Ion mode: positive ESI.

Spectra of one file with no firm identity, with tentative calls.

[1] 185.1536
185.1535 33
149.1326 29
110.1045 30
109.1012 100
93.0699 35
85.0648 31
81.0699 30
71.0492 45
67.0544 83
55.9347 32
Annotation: Ion C11H21O2+, likely [M+H]+ of C11H20O2; structure open. Confidence 0.85.
Fragment ions: 67.0544 C5H7+; 71.0492 C4H7O+; 81.0699 C6H9+; 85.0648 C5H9O+; 93.0699 C7H9+ (loss of C4H12O2); 109.1012 C8H13+ (loss of C3H8O2); 149.1326 C11H17+ (loss of 2 H2O); 185.1535 C11H21O2+ precursor

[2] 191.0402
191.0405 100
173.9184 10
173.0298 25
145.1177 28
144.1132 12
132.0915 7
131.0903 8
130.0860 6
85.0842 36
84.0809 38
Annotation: Mass differences fit H2O to 173.0298. No confident formula. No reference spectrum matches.

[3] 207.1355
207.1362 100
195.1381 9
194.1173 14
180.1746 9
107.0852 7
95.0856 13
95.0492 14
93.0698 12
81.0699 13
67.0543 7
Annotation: By mass alone: 95.0856 C7H11+, 81.0699 C6H9+, 67.0543 C5H7+. No confident formula. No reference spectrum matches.

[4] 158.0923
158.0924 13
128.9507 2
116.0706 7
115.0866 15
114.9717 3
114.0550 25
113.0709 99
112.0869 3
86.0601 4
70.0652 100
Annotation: [M+H-H2O]+ of C6H13N3O3, probably Citrulline, NC(=O)NCCCC(N)C(=O)O. Likely class: Carboxylic acids and derivatives. Confidence 0.86.
Chance of each structure for C6H13N3O3 [M+H-H2O]+: Citrulline, NC(=O)NCCCC(N)C(=O)O 0.86; something else 0.14
Fragment ions: 70.0652 C4H8N+ (loss of C2H4N2O2); 113.0709 C5H9N2O+ (loss of CH3NO); 114.0550 C5H8NO2+ (loss of CH4N2); 115.0866 C5H11N2O+ (loss of HNCO); 116.0706 C5H10NO2+ (loss of CH2N2); 158.0924 C6H12N3O2+ precursor

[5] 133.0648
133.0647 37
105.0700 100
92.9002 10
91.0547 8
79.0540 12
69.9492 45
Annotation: Ion C9H9O+, likely [M+H]+ of C9H8O; structure open. Confidence 0.79.
Chance of each structure for C9H8O [M+H]+: cinnamaldehyde, O=CC=Cc1ccccc1 0.30; something else 0.70
Fragment ions: 79.0540 C6H7+ (loss of C3H2O); 91.0547 C7H7+ (loss of C2H2O); 105.0700 C8H9+ (loss of CO); 133.0647 C9H9O+ precursor

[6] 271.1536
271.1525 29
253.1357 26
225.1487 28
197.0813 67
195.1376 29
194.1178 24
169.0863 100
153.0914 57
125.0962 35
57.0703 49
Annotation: Ion C14H23O5+, likely [M+H]+ of C14H22O5; structure open. Confidence 0.84.
Fragment ions: 57.0703 C4H9+; 125.0962 C8H13O+; 153.0914 C9H13O2+; 169.0863 C9H13O3+; 195.1376 C12H19O2+ (loss of C2H4O3); 197.0813 C10H13O4+ (loss of C4H10O); 225.1487 C13H21O3+ (loss of CH2O2); 271.1525 C14H23O5+ precursor

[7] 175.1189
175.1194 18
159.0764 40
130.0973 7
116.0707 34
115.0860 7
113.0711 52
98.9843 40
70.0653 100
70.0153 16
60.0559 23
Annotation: [M+H]+ of C6H14N4O2, probably Arginine, NC(N)=NCCCC(N)C(=O)O. Likely class: Carboxylic acids and derivatives. Confidence 0.86.
Chance of each structure for C6H14N4O2 [M+H]+: Arginine, NC(N)=NCCCC(N)C(=O)O 0.86; something else 0.14
Fragment ions: 70.0653 C4H8N+; 113.0711 C5H9N2O+ (loss of CH6N2O); 115.0860 C5H11N2O+ (loss of CH4N2O); 116.0707 C5H10NO2+ (loss of CH5N3); 130.0973 C5H12N3O+ (loss of CH3NO); 175.1194 C6H15N4O2+ precursor

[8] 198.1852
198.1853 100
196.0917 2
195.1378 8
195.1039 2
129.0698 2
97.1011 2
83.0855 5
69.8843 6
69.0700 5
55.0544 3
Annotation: The ion is C12H24NO+.
